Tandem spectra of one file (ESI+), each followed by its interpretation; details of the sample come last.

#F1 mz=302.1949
- low abundance (up to 10%): 62.0604 [C2H8NO+],81.0700 [C6H9+],84.0808,85.0284 [C4H5O2+],103.0946,112.0996,113.0597,124.1203,128.1068,145.0492,162.0760,184.1694,197.0810,202.1075 [C9H16NO4+]
- less abundant (10 to 50%): 110.0713,123.1168 [C9H15+]
- abundant (over 50%): 102.0913 [C5H12NO+],302.1947 [C15H28NO5+ precursor]
Which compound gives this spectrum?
[M+H]+ of C15H27NO5; best candidate, uncertain: CC1(C)CC(OC(=O)CCC(=O)O)CC(C)(C)N1CCO. (p = 0.63). Retention time: 0.5 min.
Ranked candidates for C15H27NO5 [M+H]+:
CC1(C)CC(OC(=O)CCC(=O)O)CC(C)(C)N1CCO (63%)
CC1(C)CC(O)CC(C)(C)N1CCOC(=O)CCC(=O)O (5%)
CCON1C(C)(C)CC(OC(=O)CCC(=O)O)CC1(C)C (4%)
CC(O)N1C(C)(C)CC(OC(=O)CCC(=O)O)CC1(C)C (3%)
something else (25%)

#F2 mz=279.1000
- less abundant (10 to 50%): 72.0810 [C4H10N+],84.0452 [C4H6NO+],104.0529 [C4H10NS+],104.1069 [C5H14NO+],110.0713,118.0863 [C5H12NO2+],133.0335,149.0236 [C8H5O3+],150.0586 [C5H12NO2S+],156.0115,204.0441,216.1225 [C10H18NO4+ (HNOS lost)],221.0221 [C6H9N2O5S+ (C4H10 lost)],244.1178,262.1277,279.0965
- abundant (over 50%): 120.0808 [C8H10N+],132.0657 [C5H10NO3+]
What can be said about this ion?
[M+H]+ of C10H18N2O5S; best candidate, uncertain: gamma-Glutamylmethionine, CSCCC(NC(=O)CCC(N)C(=O)O)C(=O)O. Likely class: Carboxylic acids and derivatives. This scan alone may not settle the call. (p = 0.59). Retention time: 0.5 min.
Ranked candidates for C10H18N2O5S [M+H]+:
gamma-Glutamylmethionine, CSCCC(NC(=O)CCC(N)C(=O)O)C(=O)O (59%)
something else (41%)

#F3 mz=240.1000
- low abundance (up to 10%): 56.9653,57.0706 [C4H9+],70.0657 [C4H8N+],81.0705 [C6H9+],84.0816 [C5H10N+],112.0381 [C5H6NO2+],120.0820 [C8H10N+],135.1178,151.9845,153.0533,172.9546,210.0905 [C7H17NO4P+ (CH2O lost)],222.0462,224.0916
- abundant (over 50%): 240.1017 [C8H19NO5P+ precursor]
What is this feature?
Ion formula probably C8H19NO5P+. This ion alone may not settle the call. (p = 0.61). Retention time: 0.5 min.

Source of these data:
Organism or sample type: Homo sapiens
MS platform: Q Exactive
Preparation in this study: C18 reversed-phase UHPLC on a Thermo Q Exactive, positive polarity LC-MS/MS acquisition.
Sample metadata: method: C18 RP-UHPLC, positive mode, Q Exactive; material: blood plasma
Dataset: ONR HumanStudy
